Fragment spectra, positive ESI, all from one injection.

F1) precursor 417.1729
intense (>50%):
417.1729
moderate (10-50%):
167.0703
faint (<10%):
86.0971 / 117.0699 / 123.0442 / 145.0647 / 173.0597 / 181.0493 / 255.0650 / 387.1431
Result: By mass alone: 123.0442 C7H7O2+, 117.0699 C9H9+, 86.0971 C5H12N+. Candidate ion formulas, none certain: C23H29O5S+ (score 0.34, explains 82%). CE 27.5.

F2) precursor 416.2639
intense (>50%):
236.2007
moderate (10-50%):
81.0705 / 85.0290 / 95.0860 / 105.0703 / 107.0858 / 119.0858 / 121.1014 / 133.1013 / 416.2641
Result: Mass differences fit C6H12O6 to 236.2007. Tentative composition C21H38NO7+. CE 27.5.
Ranked candidates for C21H37NO7 [M+H]+: CC1C(OC2OC(CO)C(O)C(O)C2O)C(C)(O)C2CCNCCC=C2C1(C)C (11%) | not listed (89%)

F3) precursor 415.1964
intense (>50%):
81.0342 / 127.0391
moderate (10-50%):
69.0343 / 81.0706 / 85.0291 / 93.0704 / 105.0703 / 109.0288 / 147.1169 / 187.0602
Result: C20H31O9+; most likely C20H30O9 as [M+H]+. No structure assigned. CE 27.5.

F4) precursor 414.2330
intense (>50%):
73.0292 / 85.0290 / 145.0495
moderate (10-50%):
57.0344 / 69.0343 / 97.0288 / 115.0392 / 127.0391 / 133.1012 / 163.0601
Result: [M+NH4]+ of C17H32O10; a weak lead is hexyl 6-O-pentopyranosylhexopyranoside, CCCCCCOC1OC(COC2OCC(O)C(O)C2O)C(O)C(O)C1O or something close to it. CE 27.5.
Ranked candidates for C17H32O10 [M+NH4]+: hexyl 6-O-pentopyranosylhexopyranoside, CCCCCCOC1OC(COC2OCC(O)C(O)C2O)C(O)C(O)C1O (60%) | 1-Hexanol arabinosylglucoside, CCCCCCOC1OC(COC2OC(CO)C(O)C2O)C(O)C(O)C1O (3%) | not listed (37%)

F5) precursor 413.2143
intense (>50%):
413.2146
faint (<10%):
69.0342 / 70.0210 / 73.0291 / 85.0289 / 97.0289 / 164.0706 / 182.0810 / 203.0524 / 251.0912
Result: By mass alone: 97.0289 C5H5O2+, 85.0289 C4H5O2+, 73.0291 C3H5O2+. CE 27.5.

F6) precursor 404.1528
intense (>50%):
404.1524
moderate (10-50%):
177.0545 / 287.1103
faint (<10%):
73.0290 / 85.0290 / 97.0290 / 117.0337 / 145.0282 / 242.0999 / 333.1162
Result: Mass differences fit C6H10O5 to 242.0999. By mass alone: 97.0290 C5H5O2+, 85.0290 C4H5O2+, 73.0290 C3H5O2+. Candidate ion formulas, none certain: C15H27NNaO10+ (score 0.35, explains 82%). CE 27.5.

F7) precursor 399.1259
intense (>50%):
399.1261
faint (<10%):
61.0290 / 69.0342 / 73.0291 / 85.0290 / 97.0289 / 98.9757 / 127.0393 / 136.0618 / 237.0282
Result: Tentative composition C14H19N6O8+. CE 27.5.
Ranked candidates for C14H15N5O8 [M+NH4]+: CC(=O)OC1C(CO)OC(n2cnc3c(N)ncnc32)C1OC(=O)C(=O)O (in silico) (11%) | not listed (89%)

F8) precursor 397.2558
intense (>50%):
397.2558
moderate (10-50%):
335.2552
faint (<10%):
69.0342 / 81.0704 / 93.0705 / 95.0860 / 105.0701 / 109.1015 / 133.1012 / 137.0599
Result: C20H38NaO6+; most likely C20H38O6 as [M+Na]+. No structure assigned. CE 27.5.

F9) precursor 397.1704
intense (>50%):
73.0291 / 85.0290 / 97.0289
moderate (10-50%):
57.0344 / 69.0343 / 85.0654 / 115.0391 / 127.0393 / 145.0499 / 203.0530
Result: C16H29O11+; most likely C16H28O11 as [M+H]+. No structure assigned. CE 27.5.

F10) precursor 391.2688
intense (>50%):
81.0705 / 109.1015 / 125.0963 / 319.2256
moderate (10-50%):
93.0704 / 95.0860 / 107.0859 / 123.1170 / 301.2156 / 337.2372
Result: Mass differences fit 3 H2O to 337.2372. By mass alone: 125.0963 C8H13O+, 109.1015 C8H13+, 81.0705 C6H9+. Candidate ion formulas, none certain: C20H39O7+ (score 0.76, explains 86%). Top candidate: [M+H]+ of C20H38O7. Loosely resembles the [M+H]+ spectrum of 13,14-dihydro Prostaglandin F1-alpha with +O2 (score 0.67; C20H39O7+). CE 27.5.

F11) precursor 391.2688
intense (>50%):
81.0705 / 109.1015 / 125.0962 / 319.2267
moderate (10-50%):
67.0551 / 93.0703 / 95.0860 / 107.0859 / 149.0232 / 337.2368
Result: Mass differences fit 3 H2O to 337.2368. By mass alone: 125.0962 C8H13O+, 109.1015 C8H13+, 81.0705 C6H9+. CE 27.5.

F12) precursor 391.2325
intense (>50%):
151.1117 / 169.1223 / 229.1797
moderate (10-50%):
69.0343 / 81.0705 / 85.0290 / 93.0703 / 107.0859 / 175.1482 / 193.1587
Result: Mass differences fit C6H10O5 to 229.1797. C19H35O8+; most likely C19H34O8 as [M+H]+. No structure assigned. CE 27.5.

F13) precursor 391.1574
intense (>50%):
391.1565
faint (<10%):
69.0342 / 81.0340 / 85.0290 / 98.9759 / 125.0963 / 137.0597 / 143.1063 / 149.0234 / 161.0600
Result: By mass alone: 125.0963 C8H13O+, 85.0290 C4H5O2+, 81.0340 C5H5O+. Candidate ion formulas, none certain: C21H27O5S+ (score 0.24, explains 82%); C15H28NaO10+ (score 0.22, explains 82%). CE 27.5.

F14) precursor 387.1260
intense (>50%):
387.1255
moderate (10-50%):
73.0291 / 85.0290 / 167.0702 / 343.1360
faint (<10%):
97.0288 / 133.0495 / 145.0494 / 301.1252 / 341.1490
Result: Mass differences fit CO2 to 343.1360, C3H2O3 to 301.1252. Tentative composition C15H24NaO10+. CE 27.5.

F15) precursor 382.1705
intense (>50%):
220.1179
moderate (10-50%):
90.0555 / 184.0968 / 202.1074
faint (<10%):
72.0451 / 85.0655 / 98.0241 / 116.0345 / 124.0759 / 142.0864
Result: Mass differences fit C6H10O5 to 220.1179, C6H12O6 to 202.1074. [M+H]+ of C15H27NO10; a weak lead is CC(C)(COC1OC(CO)C(O)C(O)C1O)C(O)C(=O)NCCC(=O)O or something close to it. CE 27.5.
Ranked candidates for C15H27NO10 [M+H]+: CC(C)(COC1OC(CO)C(O)C(O)C1O)C(O)C(=O)NCCC(=O)O (23%) | not listed (77%)

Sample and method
Study organism: Lespedeza thunbergii subsp. Formosa
MS platform: Q Exactive
Data set: Reference metabolome of Lespedeza thunbergii subsp. Formosa, several tissues, redundant spectra removed
